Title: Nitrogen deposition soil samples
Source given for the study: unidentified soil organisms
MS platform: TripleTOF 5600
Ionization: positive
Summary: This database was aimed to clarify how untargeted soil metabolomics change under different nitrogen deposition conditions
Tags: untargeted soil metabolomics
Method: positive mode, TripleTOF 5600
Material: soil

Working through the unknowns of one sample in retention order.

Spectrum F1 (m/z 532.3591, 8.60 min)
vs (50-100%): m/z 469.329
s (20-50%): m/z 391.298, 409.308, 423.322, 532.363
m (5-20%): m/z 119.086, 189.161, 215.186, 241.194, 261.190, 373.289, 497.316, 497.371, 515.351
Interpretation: Fragments with one fitting formula: 119.086 C9H11+. No formula scored well. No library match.

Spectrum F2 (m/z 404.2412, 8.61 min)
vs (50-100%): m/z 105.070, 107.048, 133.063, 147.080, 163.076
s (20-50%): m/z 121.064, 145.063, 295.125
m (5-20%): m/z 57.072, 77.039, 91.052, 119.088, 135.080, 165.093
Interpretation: Ion formula C23H34NO5+; adduct and structure open. Estimated probability 0.98.
Fragment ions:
m/z 77.039 C6H5+
m/z 105.070 C8H9+
m/z 107.048 C7H7O+
m/z 121.064 C8H9O+
m/z 135.080 C9H11O+
m/z 145.063 C10H9O+
m/z 147.080 C10H11O+
m/z 163.076 C10H11O2+
m/z 165.093 C10H13O2+

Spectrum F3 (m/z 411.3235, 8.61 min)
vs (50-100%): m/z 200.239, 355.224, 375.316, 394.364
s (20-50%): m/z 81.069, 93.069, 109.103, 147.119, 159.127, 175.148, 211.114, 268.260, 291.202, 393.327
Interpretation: Fragments with one fitting formula: 109.103 C8H13+. No formula scored well. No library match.

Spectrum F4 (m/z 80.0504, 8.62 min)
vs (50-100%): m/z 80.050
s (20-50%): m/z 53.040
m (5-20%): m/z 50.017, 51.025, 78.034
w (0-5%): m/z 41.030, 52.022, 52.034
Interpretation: Ion formula C5H6N+; adduct and structure open.

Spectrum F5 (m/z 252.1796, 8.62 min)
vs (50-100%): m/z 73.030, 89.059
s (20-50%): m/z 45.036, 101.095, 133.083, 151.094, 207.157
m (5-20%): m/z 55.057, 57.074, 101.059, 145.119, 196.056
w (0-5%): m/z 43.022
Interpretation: Fragments with one fitting formula: 89.059 C4H9O2+. Commonly read as 89.059 (polyethylene glycol unit), though other structures fit. No formula scored well. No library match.

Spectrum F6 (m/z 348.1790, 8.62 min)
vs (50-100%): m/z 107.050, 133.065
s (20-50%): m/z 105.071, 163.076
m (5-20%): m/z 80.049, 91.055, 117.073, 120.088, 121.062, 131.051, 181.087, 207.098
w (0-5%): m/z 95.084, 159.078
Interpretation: Likely formula C19H22O5 ([M+NH4]+, ion C19H26NO5+). Estimated probability 0.74.
Structure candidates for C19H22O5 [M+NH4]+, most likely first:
OCC(O)COc1ccc(Cc2ccc(OCC3CO3)cc2)cc1 (0.13)
OCC(O)COc1ccccc1Cc1ccccc1OCC1CO1 (0.06)
OCC(O)COc1ccccc1Cc1ccc(OCC2CO2)cc1 (0.05)
none of these (0.76)
Fragment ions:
m/z 91.055 C7H7+
m/z 95.084 C7H11+
m/z 105.071 C8H9+
m/z 107.050 C7H7O+
m/z 133.065 C9H9O+
m/z 163.076 C10H11O2+
m/z 181.087 C10H13O3+

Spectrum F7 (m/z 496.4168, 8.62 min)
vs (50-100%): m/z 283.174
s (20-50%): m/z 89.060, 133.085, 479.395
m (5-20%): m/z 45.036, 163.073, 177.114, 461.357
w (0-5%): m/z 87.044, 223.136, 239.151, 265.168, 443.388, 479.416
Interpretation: Likely formula C26H54O7 ([M+NH4]+, ion C26H58NO7+). Estimated probability 0.89.
Structure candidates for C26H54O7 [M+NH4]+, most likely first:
3,6,9,12,15,18-Hexaoxadotriacontan-1-ol, CCCCCCCCCCCCCCOCCOCCOCCOCCOCCOCCO (0.30)
CCCCCCCCCCCCC(C)OCCOCCOCCOCCOCCOCCO (in silico) (0.07)
none of these (0.63)
Fragment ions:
m/z 87.044 C4H7O2+
m/z 283.174 C12H27O7+
m/z 479.395 C26H55O7+ (loss of NH3)

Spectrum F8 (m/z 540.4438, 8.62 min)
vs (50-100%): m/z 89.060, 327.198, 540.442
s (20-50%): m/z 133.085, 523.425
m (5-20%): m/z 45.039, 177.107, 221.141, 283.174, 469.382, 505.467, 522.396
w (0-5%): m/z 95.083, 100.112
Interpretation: Likely formula C28H58O8 ([M+NH4]+, ion C28H62NO8+). Estimated probability 0.84.
Structure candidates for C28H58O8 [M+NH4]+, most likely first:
CCCCCCCCCCCCCCOCCOCCOCCOCCOCCOCCOCCO (0.26)
CCCCCCCCCCCCC(C)OCCOCCOCCOCCOCCOCCOCCO (in silico) (0.06)
none of these (0.68)
Fragment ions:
m/z 283.174 C12H27O7+
m/z 327.198 C14H31O8+
m/z 523.425 C28H59O8+ (loss of NH3)
m/z 540.442 C28H62NO8+ precursor

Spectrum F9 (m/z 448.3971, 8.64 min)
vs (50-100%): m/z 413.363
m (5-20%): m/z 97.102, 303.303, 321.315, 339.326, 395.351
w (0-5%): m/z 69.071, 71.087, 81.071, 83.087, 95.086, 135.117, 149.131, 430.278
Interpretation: A weak lead: MG 22:0;O, C25H50O5, [M+NH4]+. Estimated probability 0.67.
Fragment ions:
m/z 69.071 C5H9+
m/z 83.087 C6H11+
m/z 95.086 C7H11+
m/z 97.102 C7H13+
m/z 135.117 C10H15+
m/z 303.303 C22H39+
m/z 321.315 C22H41O+
m/z 339.326 C22H43O2+
m/z 395.351 C25H47O3+ (loss of 2 H2O + NH3)
m/z 413.363 C25H49O4+ (loss of H2O + NH3)

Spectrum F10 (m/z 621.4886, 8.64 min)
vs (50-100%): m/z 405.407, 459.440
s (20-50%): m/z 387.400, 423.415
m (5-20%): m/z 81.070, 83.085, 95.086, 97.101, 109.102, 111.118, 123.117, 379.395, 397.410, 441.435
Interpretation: Ion formula C34H69O9+; adduct and structure open. Some main peaks are unassigned, so the spectrum may be mixed.

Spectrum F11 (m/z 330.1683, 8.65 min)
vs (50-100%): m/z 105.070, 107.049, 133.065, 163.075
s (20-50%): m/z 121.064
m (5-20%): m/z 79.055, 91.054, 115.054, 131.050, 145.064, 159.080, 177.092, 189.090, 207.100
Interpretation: [M+NH4]+ of C19H20O4; a weak lead is c1cc(OCC2CO2)ccc1Cc1ccc(OCC2CO2)cc1 or something close to it. Likely class: Benzene and substituted derivatives. Estimated probability 0.56.
Structure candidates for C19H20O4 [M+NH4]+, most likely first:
c1cc(OCC2CO2)ccc1Cc1ccc(OCC2CO2)cc1 (0.30)
c1ccc(OCC2CO2)c(Cc2ccccc2OCC2CO2)c1 (0.12)
c1ccc(OCC2CO2)c(Cc2ccc(OCC3CO3)cc2)c1 (0.07)
none of these (0.51)
Fragment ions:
m/z 79.055 C6H7+
m/z 91.054 C7H7+
m/z 105.070 C8H9+
m/z 107.049 C7H7O+
m/z 115.054 C9H7+
m/z 121.064 C8H9O+
m/z 131.050 C9H7O+
m/z 133.065 C9H9O+
m/z 145.064 C10H9O+
m/z 159.080 C11H11O+
m/z 163.075 C10H11O2+
m/z 177.092 C11H13O2+
m/z 189.090 C12H13O2+
m/z 207.100 C12H15O3+

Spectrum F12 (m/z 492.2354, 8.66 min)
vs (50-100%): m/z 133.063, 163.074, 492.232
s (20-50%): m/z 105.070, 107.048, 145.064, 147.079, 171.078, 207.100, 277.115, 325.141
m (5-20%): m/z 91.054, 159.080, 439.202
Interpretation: No formula scored well. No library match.

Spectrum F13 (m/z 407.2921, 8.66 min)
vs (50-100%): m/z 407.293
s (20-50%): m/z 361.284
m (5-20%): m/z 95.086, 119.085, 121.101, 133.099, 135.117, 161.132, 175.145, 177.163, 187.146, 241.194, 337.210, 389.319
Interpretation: Best ion formula, uncertain: C28H39O2+. May be an in-source fragment.

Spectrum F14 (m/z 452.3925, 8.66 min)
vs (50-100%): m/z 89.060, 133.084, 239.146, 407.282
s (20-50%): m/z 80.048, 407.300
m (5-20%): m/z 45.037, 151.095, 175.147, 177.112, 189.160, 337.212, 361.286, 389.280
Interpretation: Ion formula C24H54NO6+; adduct and structure open. A better scan would help confirm this. Some main peaks are unassigned, so the spectrum may be mixed.

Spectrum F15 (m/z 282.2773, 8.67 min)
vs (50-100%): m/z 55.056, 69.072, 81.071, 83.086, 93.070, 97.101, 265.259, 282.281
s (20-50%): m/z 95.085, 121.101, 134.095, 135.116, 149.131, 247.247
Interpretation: Ion formula C18H36NO+; adduct and structure open. Estimated probability 0.96.
Fragment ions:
m/z 81.071 C6H9+
m/z 83.086 C6H11+
m/z 93.070 C7H9+
m/z 95.085 C7H11+
m/z 97.101 C7H13+
m/z 121.101 C9H13+
m/z 135.116 C10H15+
m/z 282.281 C18H36NO+ precursor

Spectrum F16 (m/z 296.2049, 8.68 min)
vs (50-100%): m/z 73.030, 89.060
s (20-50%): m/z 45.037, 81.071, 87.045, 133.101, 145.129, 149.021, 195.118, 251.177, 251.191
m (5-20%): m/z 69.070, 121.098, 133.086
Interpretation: Best ion formula, uncertain: C13H30NO6+. A better scan would help confirm this. Estimated probability 0.75.
Structure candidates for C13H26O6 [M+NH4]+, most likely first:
CCCCOCCOCCOCCOCCOC=O (in silico) (0.14)
none of these (0.86)
Fragment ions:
m/z 69.070 C5H9+
m/z 73.030 C3H5O2+
m/z 81.071 C6H9+
m/z 87.045 C4H7O2+
m/z 89.060 C4H9O2+
m/z 133.086 C6H13O3+
m/z 133.101 C10H13+

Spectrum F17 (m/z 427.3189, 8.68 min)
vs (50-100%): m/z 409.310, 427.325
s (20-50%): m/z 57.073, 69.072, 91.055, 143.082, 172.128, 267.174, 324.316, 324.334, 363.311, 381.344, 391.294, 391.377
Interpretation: Best ion formula, uncertain: C28H43O3+.

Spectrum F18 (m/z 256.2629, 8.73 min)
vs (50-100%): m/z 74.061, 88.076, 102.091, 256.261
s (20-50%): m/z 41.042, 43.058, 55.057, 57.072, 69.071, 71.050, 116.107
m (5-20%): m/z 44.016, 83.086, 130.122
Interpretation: Formula candidates: C16H34NO+ (score 0.85, explains 75%). The first would be C16H33NO as [M+H]+. If C16H34NO+: fragment formulas: 130.122 C7H16NO+, 116.107 C6H14NO+, 102.091 C5H12NO+, 88.076 C4H10NO+, 83.086 C6H11+, 74.061 C3H8NO+, 71.050 C4H7O+, 69.071 C5H9+. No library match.

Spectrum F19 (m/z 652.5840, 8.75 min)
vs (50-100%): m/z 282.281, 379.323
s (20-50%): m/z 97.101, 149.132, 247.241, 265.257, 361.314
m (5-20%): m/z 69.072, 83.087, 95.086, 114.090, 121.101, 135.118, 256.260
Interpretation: Fragments with one fitting formula: 135.118 C10H15+, 121.101 C9H13+, 97.101 C7H13+, 95.086 C7H11+, 83.087 C6H11+. No formula scored well. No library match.

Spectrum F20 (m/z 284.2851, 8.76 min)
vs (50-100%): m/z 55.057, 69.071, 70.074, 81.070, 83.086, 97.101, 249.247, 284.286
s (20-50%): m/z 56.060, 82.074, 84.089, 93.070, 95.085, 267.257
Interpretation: Precursor loses NH3 to 267.257, H2O + NH3 to 249.247. Fragments with one fitting formula: 83.086 C6H11+, 81.070 C6H9+, 69.071 C5H9+. No formula scored well. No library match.

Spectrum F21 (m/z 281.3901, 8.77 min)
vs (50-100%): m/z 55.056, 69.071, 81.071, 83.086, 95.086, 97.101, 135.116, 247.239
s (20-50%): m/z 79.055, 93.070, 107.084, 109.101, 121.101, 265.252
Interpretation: Fragments with one fitting formula: 81.071 C6H9+, 79.055 C6H7+, 69.071 C5H9+, 55.056 C4H7+. No formula scored well. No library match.

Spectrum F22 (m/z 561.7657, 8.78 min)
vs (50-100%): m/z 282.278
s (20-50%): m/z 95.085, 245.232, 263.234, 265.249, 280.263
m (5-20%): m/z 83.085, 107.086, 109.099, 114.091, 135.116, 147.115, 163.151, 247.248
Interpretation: Fragments with one fitting formula: 107.086 C8H11+, 83.085 C6H11+. No formula scored well. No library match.

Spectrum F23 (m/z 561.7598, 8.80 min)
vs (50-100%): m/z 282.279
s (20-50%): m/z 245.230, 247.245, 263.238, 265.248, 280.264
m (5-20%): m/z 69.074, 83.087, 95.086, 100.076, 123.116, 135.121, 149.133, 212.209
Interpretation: Fragments with one fitting formula: 149.133 C11H17+, 95.086 C7H11+, 83.087 C6H11+. No formula scored well. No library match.

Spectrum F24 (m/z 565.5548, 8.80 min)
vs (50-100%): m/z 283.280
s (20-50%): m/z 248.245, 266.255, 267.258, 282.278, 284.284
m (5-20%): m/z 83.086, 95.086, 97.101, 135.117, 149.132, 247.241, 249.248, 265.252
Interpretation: The ion at 283.280 would be the monomer if this is a proton-bound dimer. Fragments with one fitting formula: 97.101 C7H13+, 95.086 C7H11+, 83.086 C6H11+. No formula scored well. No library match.

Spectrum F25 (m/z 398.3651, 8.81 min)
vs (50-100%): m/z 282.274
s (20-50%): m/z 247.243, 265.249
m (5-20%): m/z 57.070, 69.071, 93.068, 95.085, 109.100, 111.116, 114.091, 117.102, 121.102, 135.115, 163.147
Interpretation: Fragments with one fitting formula: 121.102 C9H13+, 117.102 C5H13N2O+, 111.116 C8H15+, 69.071 C5H9+, 57.070 C4H9+. No formula scored well. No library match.

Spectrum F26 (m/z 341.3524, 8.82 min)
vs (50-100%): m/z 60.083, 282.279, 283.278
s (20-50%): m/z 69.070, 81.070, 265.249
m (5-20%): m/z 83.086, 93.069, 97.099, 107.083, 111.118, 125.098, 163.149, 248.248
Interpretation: Ion formula C21H45N2O+; adduct and structure open. A better scan would help confirm this. Some main peaks are unassigned, so the spectrum may be mixed.

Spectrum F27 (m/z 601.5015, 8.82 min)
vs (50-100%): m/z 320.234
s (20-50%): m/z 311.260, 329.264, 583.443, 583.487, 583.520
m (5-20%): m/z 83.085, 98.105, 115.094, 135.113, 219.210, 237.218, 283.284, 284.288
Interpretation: Best ion formula, uncertain: C35H69O7+. Estimated probability 0.67.
Fragment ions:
m/z 83.085 C6H11+
m/z 219.210 C16H27+
m/z 311.260 C19H35O3+

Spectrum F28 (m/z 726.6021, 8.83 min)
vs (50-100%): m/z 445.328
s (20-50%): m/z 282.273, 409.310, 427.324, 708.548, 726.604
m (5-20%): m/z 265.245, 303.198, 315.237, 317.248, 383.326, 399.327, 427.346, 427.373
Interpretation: Best ion formula, uncertain: C46H80NO5+. Estimated probability 0.65.
Fragment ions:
m/z 317.248 C21H33O2+
m/z 399.327 C27H43O2+
m/z 409.310 C28H41O2+
m/z 427.324 C28H43O3+
m/z 445.328 C28H45O4+
m/z 726.604 C46H80NO5+ precursor

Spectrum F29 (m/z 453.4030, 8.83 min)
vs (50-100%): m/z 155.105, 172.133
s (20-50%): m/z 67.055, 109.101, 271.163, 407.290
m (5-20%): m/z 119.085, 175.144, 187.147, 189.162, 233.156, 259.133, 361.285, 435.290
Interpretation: Fragments with one fitting formula: 109.101 C8H13+, 67.055 C5H7+. Formula candidates: C27H53N2O3+ (score 0.37, explains 64%). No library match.
